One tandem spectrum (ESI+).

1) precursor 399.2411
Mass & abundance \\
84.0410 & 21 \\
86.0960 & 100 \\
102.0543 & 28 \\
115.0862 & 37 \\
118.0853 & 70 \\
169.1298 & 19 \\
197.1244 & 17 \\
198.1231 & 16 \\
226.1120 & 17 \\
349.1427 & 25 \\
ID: Small ions: 118.0853 C5H12NO2+, 115.0862 C5H11N2O+, 102.0543 C4H8NO2+, 86.0960 C5H12N+. Possible markers: 86.0960 (leucine or isoleucine immonium). tR 2.7 min.

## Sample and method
Organism listed for the study: Homo sapiens
Acquired on: maXis
Method: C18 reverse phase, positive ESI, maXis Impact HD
Strain: Escherichia coli MS 198-1
Extract: SPE, 100% methanol elution
Material: culture supernatant
Medium: brain heart infusion broth
Setting: aerobic
Data set: HMP cultures full set
